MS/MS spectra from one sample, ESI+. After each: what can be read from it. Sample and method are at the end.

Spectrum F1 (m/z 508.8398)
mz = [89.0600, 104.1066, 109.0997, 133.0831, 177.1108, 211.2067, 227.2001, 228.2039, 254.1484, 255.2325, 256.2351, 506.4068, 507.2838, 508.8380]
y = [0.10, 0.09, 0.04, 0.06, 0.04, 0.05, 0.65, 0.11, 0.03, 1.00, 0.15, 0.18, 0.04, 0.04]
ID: Low-mass fragments fit 104.1066 C5H14NO+, 89.0600 C4H9O2+. tR 405 s.

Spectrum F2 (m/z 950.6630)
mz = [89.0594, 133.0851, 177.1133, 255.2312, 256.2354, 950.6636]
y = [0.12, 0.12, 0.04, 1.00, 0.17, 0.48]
ann = ["C4H9O2+", "", "", "C16H31O2+", "", "precursor"]
ID: Likely CCCCCCCCCCCCCC(=O)OCCOCCOCCOCCOCCOCCOCCOCCOCCOCCOCCOCCOCCOCCOCCOCCO or a close isomer (C46H92O18, [M+NH4]+). Likely class: Fatty Acyls. tR 405 s.
Possible structures for C46H92O18 [M+NH4]+ (probability): CCCCCCCCCCCCCC(=O)OCCOCCOCCOCCOCCOCCOCCOCCOCCOCCOCCOCCOCCOCCOCCOCCO 0.73; something else 0.27

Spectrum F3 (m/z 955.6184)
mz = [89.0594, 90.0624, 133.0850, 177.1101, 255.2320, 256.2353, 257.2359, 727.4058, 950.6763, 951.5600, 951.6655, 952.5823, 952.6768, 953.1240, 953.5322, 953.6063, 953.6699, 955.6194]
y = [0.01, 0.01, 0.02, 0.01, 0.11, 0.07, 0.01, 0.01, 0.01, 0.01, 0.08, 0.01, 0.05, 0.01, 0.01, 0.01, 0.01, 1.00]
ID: Composition C46H92NaO18+; not identified further. This ion alone may not settle the call. tR 406 s.

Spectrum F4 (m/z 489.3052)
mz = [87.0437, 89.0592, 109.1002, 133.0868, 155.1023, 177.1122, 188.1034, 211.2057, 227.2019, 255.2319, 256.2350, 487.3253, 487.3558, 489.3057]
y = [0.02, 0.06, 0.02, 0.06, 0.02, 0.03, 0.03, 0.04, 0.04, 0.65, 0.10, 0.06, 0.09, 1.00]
ann = ["", "C4H9O2+", "", "", "", "", "", "C14H27O+", "", "C16H31O2+", "", "", "", "precursor"]
ID: Tentative composition C25H45O9+. The call may need more than this one scan. tR 406 s.

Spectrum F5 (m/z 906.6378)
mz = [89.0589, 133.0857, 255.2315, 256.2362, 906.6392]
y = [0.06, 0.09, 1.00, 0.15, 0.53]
ann = ["C4H9O2+", "", "C16H31O2+", "", "precursor"]
ID: Likely CCCCCCCCCCCCCC(=O)OCCOCCOCCOCCOCCOCCOCCOCCOCCOCCOCCOCCOCCOCCOCCO or a close isomer (C44H88O17, [M+NH4]+). Likely class: Fatty Acyls. tR 407 s.
Possible structures for C44H88O17 [M+NH4]+ (probability): CCCCCCCCCCCCCC(=O)OCCOCCOCCOCCOCCOCCOCCOCCOCCOCCOCCOCCOCCOCCOCCO 0.78; something else 0.22

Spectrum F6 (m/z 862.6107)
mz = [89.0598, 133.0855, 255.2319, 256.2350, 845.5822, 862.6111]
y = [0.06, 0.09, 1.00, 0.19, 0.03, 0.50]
ann = ["C4H9O2+", "", "C16H31O2+", "", "", "precursor"]
ID: Likely CCCCCCCCCCCCCC(=O)OCCOCCOCCOCCOCCOCCOCCOCCOCCOCCOCCOCCOCCOCCO or a close isomer (C42H84O16, [M+NH4]+). Likely class: Fatty Acyls. tR 407 s.
Possible structures for C42H84O16 [M+NH4]+ (probability): CCCCCCCCCCCCCC(=O)OCCOCCOCCOCCOCCOCCOCCOCCOCCOCCOCCOCCOCCOCCO 0.78; something else 0.22

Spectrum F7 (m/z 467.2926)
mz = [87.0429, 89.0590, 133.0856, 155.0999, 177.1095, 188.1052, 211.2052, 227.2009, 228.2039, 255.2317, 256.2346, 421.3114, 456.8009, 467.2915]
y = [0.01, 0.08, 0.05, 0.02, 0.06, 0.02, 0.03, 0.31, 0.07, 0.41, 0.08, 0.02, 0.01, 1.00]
ann = ["", "", "", "", "", "", "C14H27O+", "C14H27O2+", "", "C16H31O2+", "", "", "", "precursor"]
ID: Tentatively Menaquinone-4, CC(C)=CCCC(C)=CCCC(C)=CCCC(C)=CCC1=C(C)C(=O)c2ccccc2C1=O (C31H40O2, [M+Na]+). A better scan would help confirm this. tR 407 s.
Possible structures for C31H40O2 [M+Na]+ (probability): Menaquinone-4, CC(C)=CCCC(C)=CCCC(C)=CCCC(C)=CCC1=C(C)C(=O)c2ccccc2C1=O 0.53; something else 0.47

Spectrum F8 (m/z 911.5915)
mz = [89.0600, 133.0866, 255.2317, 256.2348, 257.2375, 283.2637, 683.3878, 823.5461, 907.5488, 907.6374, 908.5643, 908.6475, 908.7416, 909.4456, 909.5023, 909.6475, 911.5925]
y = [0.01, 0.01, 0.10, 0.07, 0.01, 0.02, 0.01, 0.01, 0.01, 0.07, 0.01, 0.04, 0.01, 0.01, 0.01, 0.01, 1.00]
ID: Likely CCCCCCCCCCCCCC(=O)OCCOCCOCCOCCOCCOCCOCCOCCOCCOCCOCCOCCOCCOCCOCCO or a close isomer (C44H88O17, [M+Na]+). tR 408 s.

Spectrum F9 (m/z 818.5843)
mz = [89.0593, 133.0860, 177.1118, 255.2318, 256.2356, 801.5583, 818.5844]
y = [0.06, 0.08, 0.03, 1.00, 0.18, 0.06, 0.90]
ann = ["C4H9O2+", "", "", "C16H31O2+", "", "C40H81O15+ (NH3 lost)", "precursor"]
ID: Likely CCCCCCCCCCCCCC(=O)OCCOCCOCCOCCOCCOCCOCCOCCOCCOCCOCCOCCOCCO or a close isomer (C40H80O15, [M+NH4]+). Likely class: Fatty Acyls. tR 408 s.
Possible structures for C40H80O15 [M+NH4]+ (probability): CCCCCCCCCCCCCC(=O)OCCOCCOCCOCCOCCOCCOCCOCCOCCOCCOCCOCCOCCO 0.78; something else 0.22

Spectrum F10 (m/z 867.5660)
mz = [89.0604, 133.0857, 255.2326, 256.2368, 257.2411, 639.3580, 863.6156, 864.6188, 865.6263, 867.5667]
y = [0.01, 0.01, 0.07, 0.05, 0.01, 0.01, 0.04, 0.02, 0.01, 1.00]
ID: Tentative composition C42H84NaO16+. This ion alone may not settle the call. tR 409 s.

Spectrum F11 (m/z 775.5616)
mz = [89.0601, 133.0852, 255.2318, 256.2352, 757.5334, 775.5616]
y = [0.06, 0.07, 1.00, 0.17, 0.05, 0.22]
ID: Tentative composition C39H81O14+. What was isolated is the M+2 isotope of that ion. tR 410 s.

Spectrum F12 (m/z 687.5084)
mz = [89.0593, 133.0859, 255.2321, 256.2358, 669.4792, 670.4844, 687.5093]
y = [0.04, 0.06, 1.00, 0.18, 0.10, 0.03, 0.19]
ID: Tentative composition C35H73O12+. Likely class: Organooxygen compounds. What was isolated is the M+2 isotope of that ion. tR 411 s.

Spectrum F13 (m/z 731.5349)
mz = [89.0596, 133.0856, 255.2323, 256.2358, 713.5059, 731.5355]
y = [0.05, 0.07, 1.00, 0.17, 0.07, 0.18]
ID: Tentative composition C37H77O13+. What was isolated is the M+2 isotope of that ion. tR 411 s.

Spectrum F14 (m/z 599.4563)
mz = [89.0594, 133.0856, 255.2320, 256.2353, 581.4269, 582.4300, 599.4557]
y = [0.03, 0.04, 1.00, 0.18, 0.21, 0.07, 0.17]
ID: Tentative composition C31H65O10+. What was isolated is the M+2 isotope of that ion. tR 414 s.

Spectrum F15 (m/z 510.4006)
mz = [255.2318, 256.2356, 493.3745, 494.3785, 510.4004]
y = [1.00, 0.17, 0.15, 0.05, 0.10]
ann = ["C16H31O2+", "", "C26H53O8+ (NH3 lost)", "", "precursor"]
ID: [M+NH4]+ of C26H52O8; a weak lead is CCCCCCCCCCCCCC(=O)OCCOCCOCCOCCOCCOCCO or something close to it. Likely class: Fatty Acyls. tR 417 s.
Possible structures for C26H52O8 [M+NH4]+ (probability): CCCCCCCCCCCCCC(=O)OCCOCCOCCOCCOCCOCCO 0.60; something else 0.40

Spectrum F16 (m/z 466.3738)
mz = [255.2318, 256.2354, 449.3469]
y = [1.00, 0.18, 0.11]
ann = ["C16H31O2+", "", "C24H49O7+ (NH3 lost)"]
ID: [M+NH4]+ of C24H48O7; a weak lead is CCCCCCCCCCCCCC(=O)OCCOCCOCCOCCOCCO or something close to it. Likely class: Fatty Acyls. tR 417 s.
Possible structures for C24H48O7 [M+NH4]+ (probability): CCCCCCCCCCCCCC(=O)OCCOCCOCCOCCOCCO 0.67; something else 0.33

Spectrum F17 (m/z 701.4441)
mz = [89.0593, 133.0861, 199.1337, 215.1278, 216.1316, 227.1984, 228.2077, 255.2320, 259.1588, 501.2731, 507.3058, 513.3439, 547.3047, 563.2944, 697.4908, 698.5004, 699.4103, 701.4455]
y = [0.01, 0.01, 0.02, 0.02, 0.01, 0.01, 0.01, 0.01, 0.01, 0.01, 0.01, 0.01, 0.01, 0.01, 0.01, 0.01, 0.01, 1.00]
ann = ["C4H9O2+", "", "C11H19O3+", "C11H19O4+", "", "", "", "C16H31O2+", "", "", "", "C28H49O8+", "C25H48NaO11+", "", "", "", "", "precursor"]
ID: Ion C35H66NaO12+, likely [M+Na]+ of C35H66O12; structure open. This ion alone may not settle the call. tR 419 s.

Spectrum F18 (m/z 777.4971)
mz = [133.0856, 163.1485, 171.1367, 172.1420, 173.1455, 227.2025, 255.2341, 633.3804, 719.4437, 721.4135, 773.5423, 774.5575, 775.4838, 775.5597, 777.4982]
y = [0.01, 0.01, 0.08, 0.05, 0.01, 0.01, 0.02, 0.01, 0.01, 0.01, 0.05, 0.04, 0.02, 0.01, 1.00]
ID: Tentative composition C38H74NaO14+. tR 420 s.

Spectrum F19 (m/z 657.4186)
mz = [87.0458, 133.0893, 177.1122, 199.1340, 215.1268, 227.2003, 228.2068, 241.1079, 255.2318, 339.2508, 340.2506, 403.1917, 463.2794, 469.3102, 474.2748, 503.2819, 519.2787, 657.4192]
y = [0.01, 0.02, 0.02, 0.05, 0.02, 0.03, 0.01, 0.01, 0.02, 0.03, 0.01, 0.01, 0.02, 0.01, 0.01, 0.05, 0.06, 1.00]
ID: Unassigned. tR 420 s.

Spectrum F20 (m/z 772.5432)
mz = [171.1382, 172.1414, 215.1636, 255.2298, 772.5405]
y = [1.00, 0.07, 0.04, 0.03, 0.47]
ann = ["C10H19O2+ (piece *CCOC(=O)CCCCCCC)", "", "", "", "precursor"]
ID: [M+NH4]+ of C38H74O14, probably CCCCCCCC(=O)OCCOCCOCCOCCOCCOCCOCCOCCOCCOCCOCCOC(=O)CCCCCCC. Likely class: Glycerolipids. tR 420 s.
Possible structures for C38H74O14 [M+NH4]+ (probability): CCCCCCCC(=O)OCCOCCOCCOCCOCCOCCOCCOCCOCCOCCOCCOC(=O)CCCCCCC 0.72; CCCCCCCC(=O)OCCOCCOCCOCCOCCOCCOCCOCCOCCOCCOCCOC(=O)C(CC)CCCC 0.06; CCCCC(CC)C(=O)OCCOCCOCCOCCOCCOCCOCCOCCOCCOCCOCCOC(=O)C(CC)CCCC 0.04; something else 0.18

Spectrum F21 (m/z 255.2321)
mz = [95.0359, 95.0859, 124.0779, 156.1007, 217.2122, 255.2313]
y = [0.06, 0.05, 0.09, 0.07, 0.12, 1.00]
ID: Composition C16H31O2+; not identified further. A better scan would help confirm this. tR 421 s.

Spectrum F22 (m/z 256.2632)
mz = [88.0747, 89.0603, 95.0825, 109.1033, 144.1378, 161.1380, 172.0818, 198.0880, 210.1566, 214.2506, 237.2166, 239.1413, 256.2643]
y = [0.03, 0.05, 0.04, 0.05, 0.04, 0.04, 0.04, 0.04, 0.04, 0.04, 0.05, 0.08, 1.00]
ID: Ion C16H34NO+, likely [M+H]+ of C16H33NO; structure open. tR 422 s.

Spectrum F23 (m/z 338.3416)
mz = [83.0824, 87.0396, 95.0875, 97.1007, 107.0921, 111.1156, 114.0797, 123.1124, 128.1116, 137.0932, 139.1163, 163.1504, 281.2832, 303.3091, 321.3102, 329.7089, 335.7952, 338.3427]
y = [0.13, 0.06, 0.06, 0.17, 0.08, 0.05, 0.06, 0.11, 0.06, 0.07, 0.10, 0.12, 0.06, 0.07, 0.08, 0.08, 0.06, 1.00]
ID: Composition C22H44NO+; not identified further. tR 426 s.

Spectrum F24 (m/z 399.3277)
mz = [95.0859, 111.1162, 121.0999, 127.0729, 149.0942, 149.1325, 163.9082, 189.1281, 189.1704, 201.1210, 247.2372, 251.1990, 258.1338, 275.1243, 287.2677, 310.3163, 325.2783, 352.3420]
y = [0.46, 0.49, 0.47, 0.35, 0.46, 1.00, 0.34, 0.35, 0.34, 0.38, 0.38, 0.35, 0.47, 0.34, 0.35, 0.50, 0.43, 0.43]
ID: Low-mass fragments fit 149.1325 C11H17+, 111.1162 C8H15+, 95.0859 C7H11+. tR 431 s.

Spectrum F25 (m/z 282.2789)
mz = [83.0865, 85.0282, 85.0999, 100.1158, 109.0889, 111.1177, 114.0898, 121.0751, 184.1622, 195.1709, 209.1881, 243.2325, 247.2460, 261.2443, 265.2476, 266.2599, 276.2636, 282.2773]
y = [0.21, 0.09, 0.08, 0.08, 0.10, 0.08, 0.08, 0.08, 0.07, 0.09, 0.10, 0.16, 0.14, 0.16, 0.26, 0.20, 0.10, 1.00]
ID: Composition C18H36NO+; not identified further. tR 432 s.

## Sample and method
Source: Homo sapiens
Acquired on: maXis
Preparation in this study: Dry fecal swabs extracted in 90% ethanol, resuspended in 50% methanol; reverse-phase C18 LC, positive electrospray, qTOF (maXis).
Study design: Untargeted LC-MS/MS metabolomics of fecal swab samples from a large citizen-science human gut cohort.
Clinical group: unhealthy (not otherwise specified)
Extract: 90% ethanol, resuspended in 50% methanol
Material: feces
Project: AmericanGut3K dataset
